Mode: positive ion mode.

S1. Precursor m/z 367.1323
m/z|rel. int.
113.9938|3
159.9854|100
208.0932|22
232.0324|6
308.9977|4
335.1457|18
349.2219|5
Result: [M+H]+ of C17H22N2O5S; best candidate, uncertain: COC(=O)C(NC(=O)Cc1ccccc1)C1NC(C(=O)O)C(C)(C)S1. A better scan would help confirm this. tR 2.8 min.
Chance of each structure for C17H22N2O5S [M+H]+: COC(=O)C(NC(=O)Cc1ccccc1)C1NC(C(=O)O)C(C)(C)S1, p=67%; other, p=33%

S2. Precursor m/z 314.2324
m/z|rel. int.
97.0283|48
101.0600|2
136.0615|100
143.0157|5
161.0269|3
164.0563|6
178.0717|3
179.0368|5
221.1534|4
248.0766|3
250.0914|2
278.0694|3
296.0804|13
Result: Small ions: 136.0615 C5H6N5+, 97.0283 C5H5O2+. Often a marker: 136.0615 (protonated adenine); isomers are possible. Formula: undetermined. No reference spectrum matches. tR 2.8 min.

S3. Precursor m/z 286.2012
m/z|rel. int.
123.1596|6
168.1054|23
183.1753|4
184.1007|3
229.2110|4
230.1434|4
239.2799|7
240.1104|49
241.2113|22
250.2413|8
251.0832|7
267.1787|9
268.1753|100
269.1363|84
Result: Best ion formula, uncertain: C15H28NO4+. A better scan would help confirm this. Much of the strong signal is not assigned to this ion. tR 2.9 min.

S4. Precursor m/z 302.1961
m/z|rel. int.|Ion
95.0852|1|
97.0648|1|C6H9O+
99.0440|3|C5H7O2+
102.0912|35|C5H12NO+
113.0597|1|
123.1166|10|C9H15+ (C6H13NO5 lost)
127.0753|1|
128.1068|2|C7H14NO+ (C8H14O4 lost)
157.0856|1|
162.0755|3|C6H12NO4+ (C9H16O lost)
184.1694|1|
202.1071|6|C9H16NO4+ (C6H12O lost)
256.1143|1|
302.1956|100|C15H28NO5+ (precursor)
Result: Tentatively CC1(C)CC(OC(=O)CCC(=O)O)CC(C)(C)N1CCO or a related isomer (C15H27NO5, [M+H]+). tR 3.0 min.
Chance of each structure for C15H27NO5 [M+H]+: CC1(C)CC(O)CC(C)(C)N1CCOC(=O)CCC(=O)O, p=30%; CC1(C)CC(OC(=O)CCC(=O)O)CC(C)(C)N1CCO, p=30%; other, p=40%

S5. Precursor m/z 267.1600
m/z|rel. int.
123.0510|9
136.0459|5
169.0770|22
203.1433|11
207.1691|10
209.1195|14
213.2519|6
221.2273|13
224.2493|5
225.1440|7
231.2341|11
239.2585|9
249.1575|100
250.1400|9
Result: Composition C15H23O4+; not identified further. A better scan would help confirm this. Much of the strong signal is not assigned to this ion. tR 3.2 min.

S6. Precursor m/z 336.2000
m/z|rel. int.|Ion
97.0647|44|C6H9O+
101.0594|36|C5H9O2+
115.0749|47|C6H11O2+
123.0800|42|C8H11O+
131.0700|37|C6H11O3+
138.0909|41|
164.1069|47|C10H14NO+ (C5H16O6 lost)
169.0860|23|C9H13O3+ (C6H17NO4 lost)
204.1376|30|C13H18NO+ (C2H12O6 lost)
222.1484|49|C13H20NO2+ (C2H10O5 lost)
261.1678|28|C13H25O5+ (C2H5NO2 lost)
300.1936|22|
318.2055|100|
318.2369|32|
Result: Best ion formula, uncertain: C15H30NO7+. This spectrum alone may not be enough to confirm it. tR 3.2 min.

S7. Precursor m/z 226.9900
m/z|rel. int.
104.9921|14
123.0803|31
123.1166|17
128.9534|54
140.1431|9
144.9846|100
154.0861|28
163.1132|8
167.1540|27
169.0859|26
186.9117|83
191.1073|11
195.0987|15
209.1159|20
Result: Formula: undetermined. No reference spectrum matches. tR 3.4 min.

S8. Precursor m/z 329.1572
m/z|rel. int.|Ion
98.9841|7|
123.0414|14|C5H8NaO2+
128.9533|22|
137.0570|22|C6H10NaO2+ (C8H16O5 lost)
138.0647|5|
164.9201|11|
181.0830|13|C8H14NaO3+ (C6H12O4 lost)
183.0623|26|C7H12NaO4+ (C7H14O3 lost)
186.9115|19|
195.0990|4|C9H16NaO3+ (C5H10O4 lost)
197.0779|32|C8H14NaO4+ (C6H12O3 lost)
226.8852|18|
255.1197|44|C11H20NaO5+ (C3H6O2 lost)
329.1561|100|C14H26NaO7+ (precursor)
Result: Best ion formula, uncertain: C14H26NaO7+. A better scan would help confirm this. tR 3.4 min.

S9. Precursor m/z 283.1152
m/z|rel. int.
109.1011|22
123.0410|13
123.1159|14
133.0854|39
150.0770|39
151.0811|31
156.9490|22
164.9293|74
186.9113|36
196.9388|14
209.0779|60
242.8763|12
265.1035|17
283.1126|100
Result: Composition C12H20NaO6+; not identified further. A better scan would help confirm this. tR 3.5 min.

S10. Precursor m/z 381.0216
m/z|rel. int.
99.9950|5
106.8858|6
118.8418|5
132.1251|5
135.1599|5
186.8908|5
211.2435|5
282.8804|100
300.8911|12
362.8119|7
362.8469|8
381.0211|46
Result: Likely inorganic or metal-containing ion. tR 3.8 min.

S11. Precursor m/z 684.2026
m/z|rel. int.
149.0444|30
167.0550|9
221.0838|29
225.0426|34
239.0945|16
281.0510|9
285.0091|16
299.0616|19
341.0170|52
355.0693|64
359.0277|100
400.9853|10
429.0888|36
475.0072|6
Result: Likely siloxane background ion. tR 3.8 min.

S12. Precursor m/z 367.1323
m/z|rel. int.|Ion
90.0549|10|C3H8NO2+
114.0371|6|C5H8NS+
116.0704|7|C5H10NO2+
160.0424|100|C6H10NO2S+
176.0703|7|C10H10NO2+ (C7H13NO3S lost)
200.0371|4|C8H10NO3S+ (C9H13NO2 lost)
208.0964|7|C11H14NO3+ (C6H9NO2S lost)
217.0637|44|
220.0422|17|C11H10NO2S+ (C6H13NO3 lost)
232.0635|5|C9H14NO4S+ (C8H9NO lost)
234.0580|8|C12H12NO2S+ (C5H11NO3 lost)
317.0946|5|C16H17N2O3S+ (CH6O2 lost)
335.1056|26|C16H19N2O4S+ (CH4O lost)
367.1345|5|C17H23N2O5S+ (precursor)
Result: Tentatively COC(=O)C(NC(=O)Cc1ccccc1)C1NC(C(=O)O)C(C)(C)S1 or a related isomer (C17H22N2O5S, [M+H]+). tR 3.9 min.
Chance of each structure for C17H22N2O5S [M+H]+: COC(=O)C(NC(=O)Cc1ccccc1)C1NC(C(=O)O)C(C)(C)S1, p=42%; other, p=58%

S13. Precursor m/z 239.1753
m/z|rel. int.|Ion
123.1167|13|C9H15+ (C4H8N2O2 lost)
133.0857|11|
140.1431|4|C9H18N+ (C4H5NO2 lost)
166.0861|9|C9H12NO2+ (C4H11N lost)
166.1226|2|C10H16NO+ (C3H7NO lost)
177.1118|1|
182.1538|4|C11H20NO+ (C2H3NO lost)
196.1691|1|C12H22NO+ (HNCO lost)
207.0741|2|
221.1517|1|
221.2012|1|
222.1487|1|C13H20NO2+ (NH3 lost)
222.1849|3|
239.1753|100|C13H23N2O2+ (precursor)
Result: Best ion formula, uncertain: C13H23N2O2+. tR 4.0 min.
Chance of each structure for C13H22N2O2 [M+H]+: 1-(2,2,6,6-tetramethylpiperidin-4-yl)pyrrolidine-2,5-dione, CC1(C)CC(N2C(=O)CCC2=O)CC(C)(C)N1, p=17%; 1-(2,2,6,6-tetramethylpiperidin-4-yl)pyrrolidine-2,4-dione, CC1(C)CC(N2CC(=O)CC2=O)CC(C)(C)N1, p=4%; other, p=79%

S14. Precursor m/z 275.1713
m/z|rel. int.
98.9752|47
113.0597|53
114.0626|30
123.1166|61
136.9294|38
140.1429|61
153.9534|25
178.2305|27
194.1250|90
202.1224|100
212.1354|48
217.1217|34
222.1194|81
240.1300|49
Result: Small ions: 140.1429 C9H18N+, 123.1166 C9H15+, 113.0597 C6H9O2+. Formula: undetermined. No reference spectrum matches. tR 4.2 min.

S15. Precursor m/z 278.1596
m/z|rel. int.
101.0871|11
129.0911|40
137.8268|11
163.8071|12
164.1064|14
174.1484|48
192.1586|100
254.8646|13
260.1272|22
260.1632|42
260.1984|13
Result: Precursor loses C3H2O3 to 192.1586. Small ions: 129.0911 C7H13O2+. Formula: undetermined. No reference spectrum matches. tR 4.3 min.

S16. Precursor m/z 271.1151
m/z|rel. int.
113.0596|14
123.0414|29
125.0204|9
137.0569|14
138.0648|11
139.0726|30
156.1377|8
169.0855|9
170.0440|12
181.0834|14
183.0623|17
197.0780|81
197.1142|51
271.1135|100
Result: Precursor loses C2H2O3 to 197.1142, C5H8O4 to 139.0726. Small ions: 113.0596 C6H9O2+. Formula: undetermined. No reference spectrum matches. tR 4.5 min.

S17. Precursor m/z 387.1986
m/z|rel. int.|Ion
123.0414|38|C5H8NaO2+
137.0569|25|C6H10NaO2+
138.0648|12|
139.0725|8|C6H12NaO2+
165.0512|7|C7H10NaO3+
181.0831|79|C8H14NaO3+
183.0623|79|C7H12NaO4+
195.0987|94|C9H16NaO3+ (C8H16O5 lost)
197.0780|12|C8H14NaO4+ (C9H18O4 lost)
239.1248|24|C11H20NaO4+ (C6H12O4 lost)
253.1407|13|C12H22NaO4+ (C5H10O4 lost)
255.1196|100|C11H20NaO5+ (C6H12O3 lost)
313.1617|53|C14H26NaO6+ (C3H6O2 lost)
387.1984|90|C17H32NaO8+ (precursor)
Result: Likely formula C17H32O8 ([M+Na]+, ion C17H32NaO8+). tR 4.5 min.

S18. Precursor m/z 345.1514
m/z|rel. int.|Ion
123.0414|79|C5H8NaO2+
137.0569|75|C6H10NaO2+
139.0726|66|C6H12NaO2+
153.0881|18|C7H14NaO2+ (C7H12O6 lost)
181.0828|29|C8H14NaO3+ (C6H12O5 lost)
183.0621|28|C7H12NaO4+ (C7H14O4 lost)
195.0983|37|C9H16NaO3+ (C5H10O5 lost)
197.0778|100|C8H14NaO4+ (C6H12O4 lost)
197.1142|45|C9H18NaO3+ (C5H8O5 lost)
213.1091|41|C9H18NaO4+ (C5H8O4 lost)
253.1403|27|C12H22NaO4+ (C2H4O4 lost)
255.1195|52|C11H20NaO5+ (C3H6O3 lost)
271.1123|49|
271.1505|35|C12H24NaO5+ (C2H2O3 lost)
Result: Likely formula C14H26O8 ([M+Na]+, ion C14H26NaO8+). tR 4.7 min.

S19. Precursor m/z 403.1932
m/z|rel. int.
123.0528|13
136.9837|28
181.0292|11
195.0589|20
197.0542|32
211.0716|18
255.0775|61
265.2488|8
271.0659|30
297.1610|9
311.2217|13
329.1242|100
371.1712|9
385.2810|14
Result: Best ion formula, uncertain: C17H32NaO9+. A better scan would help confirm this. Much of the strong signal is not assigned to this ion. tR 4.8 min.

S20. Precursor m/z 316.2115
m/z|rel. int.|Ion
84.0809|3|
102.0545|100|C4H8NO2+
123.0542|21|
184.0696|15|
255.0866|7|
299.1535|3|
Result: Best ion formula, uncertain: C16H30NO5+. tR 4.9 min.
Chance of each structure for C16H29NO5 [M+H]+: Glu-C11:0, CCCCCCCCCCC(=O)NC(CCC(=O)O)C(=O)O, p=17%; other, p=83%

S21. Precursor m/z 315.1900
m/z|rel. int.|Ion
97.0645|19|C6H9O+
101.0594|10|C5H9O2+
115.0753|12|C6H11O2+
117.0695|10|C9H9+ (C6H18N2O5 lost)
123.0415|12|
167.0690|8|C9H11O3+ (C6H16N2O2 lost)
183.0617|9|
187.0748|100|C12H11O2+ (C3H16N2O3 lost)
187.1129|8|
199.0733|9|
223.1306|7|
259.1180|50|
269.1517|10|
277.1256|7|
Result: Best ion formula, uncertain: C15H27N2O5+. Another ion of the same compound would help confirm this. tR 5.0 min.

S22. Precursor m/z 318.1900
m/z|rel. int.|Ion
97.0647|31|C6H9O+
99.0439|69|C5H7O2+
101.0597|10|C5H9O2+
102.0912|100|
103.0946|43|
104.0952|9|
113.0599|11|C6H9O2+
115.0751|27|C6H11O2+
123.1167|22|C9H15+ (C6H13NO6 lost)
124.1196|20|
157.0858|36|C8H13O3+ (C7H15NO3 lost)
216.1245|9|
217.1261|17|
218.1285|14|
Result: Best ion formula, uncertain: C15H28NO6+. tR 5.1 min.

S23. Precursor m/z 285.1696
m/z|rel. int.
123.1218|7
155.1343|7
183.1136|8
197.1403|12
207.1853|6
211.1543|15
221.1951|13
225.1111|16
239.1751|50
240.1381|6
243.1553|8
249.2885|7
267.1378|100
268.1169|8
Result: Composition C15H25O5+; not identified further. A better scan would help confirm this. Much of the strong signal is not assigned to this ion. tR 5.3 min.

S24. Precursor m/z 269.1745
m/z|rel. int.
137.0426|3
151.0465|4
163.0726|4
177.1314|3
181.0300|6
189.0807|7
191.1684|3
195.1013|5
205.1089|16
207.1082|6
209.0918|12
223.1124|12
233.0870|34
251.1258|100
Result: Composition C15H25O4+; not identified further. A better scan would help confirm this. Much of the strong signal is not assigned to this ion. tR 5.3 min.

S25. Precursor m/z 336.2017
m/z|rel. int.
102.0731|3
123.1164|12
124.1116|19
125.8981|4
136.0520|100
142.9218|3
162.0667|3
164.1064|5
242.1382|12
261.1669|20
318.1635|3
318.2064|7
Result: Small ions: 124.1116 C8H14N+, 123.1164 C9H15+. Formula: undetermined. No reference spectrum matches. tR 5.3 min.

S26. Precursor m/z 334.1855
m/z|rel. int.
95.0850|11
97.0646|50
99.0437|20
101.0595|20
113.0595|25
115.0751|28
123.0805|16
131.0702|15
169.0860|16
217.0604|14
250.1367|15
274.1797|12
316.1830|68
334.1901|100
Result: Small ions: 131.0702 C6H11O3+, 123.0805 C8H11O+, 113.0595 C6H9O2+, 101.0595 C5H9O2+, 97.0646 C6H9O+, 95.0850 C7H11+. Formula: undetermined. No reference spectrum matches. tR 5.5 min.

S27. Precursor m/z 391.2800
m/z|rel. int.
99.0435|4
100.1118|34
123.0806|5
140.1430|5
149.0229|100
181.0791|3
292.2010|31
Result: Small ions: 140.1430 C9H18N+, 100.1118 C6H14N+. Formula: undetermined. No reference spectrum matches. tR 5.6 min.

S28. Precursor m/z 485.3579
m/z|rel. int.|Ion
102.0913|22|C5H12NO+
123.1166|1|C9H15+
128.1067|1|C7H14NO+
184.1693|3|C11H22NO+ from *C1CC(C)(C)N(CCO)C(C)(C)C1
302.1958|11|C15H28NO5+ from *OC(=O)CCC(=O)OC1CC(C)(C)N(CCO)C(C)(C)C1
424.3053|1|
485.3576|100|C26H49N2O6+ (precursor)
Result: [M+H]+ of C26H48N2O6, probably CC1(C)CC(OC(=O)CCC(=O)OC2CC(C)(C)N(CCO)C(C)(C)C2)CC(C)(C)N1CCO. Class: Piperidines. tR 5.6 min.
Chance of each structure for C26H48N2O6 [M+H]+: CC1(C)CC(OC(=O)CCC(=O)OC2CC(C)(C)N(CCO)C(C)(C)C2)CC(C)(C)N1CCO, p=71%; CCON1C(C)(C)CC(OC(=O)CCC(=O)OC2CC(C)(C)N(OCC)C(C)(C)C2)CC1(C)C, p=4%; other, p=25%

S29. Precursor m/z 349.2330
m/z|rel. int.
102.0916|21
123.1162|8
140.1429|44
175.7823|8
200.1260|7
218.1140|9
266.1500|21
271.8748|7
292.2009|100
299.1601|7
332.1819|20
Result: Small ions: 140.1429 C9H18N+, 123.1162 C9H15+, 102.0916 C5H12NO+. Formula: undetermined. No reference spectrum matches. tR 5.7 min.

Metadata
Organism: Homo sapiens
Mass spectrometer: LTQ Orbitrap Velos
Study design: Primary human airway epithelial cells were infected with icMERS-CoV or mock-infected and collected over a time course (0 to 48 h) for lipidomics. The design allows comparison of infected versus mock cells at matched time points.
Method: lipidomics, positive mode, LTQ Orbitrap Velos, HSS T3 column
Time: 36 h
Treatment: mock infection
Extract: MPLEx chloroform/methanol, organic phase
Material: primary human airway epithelial cells
Project: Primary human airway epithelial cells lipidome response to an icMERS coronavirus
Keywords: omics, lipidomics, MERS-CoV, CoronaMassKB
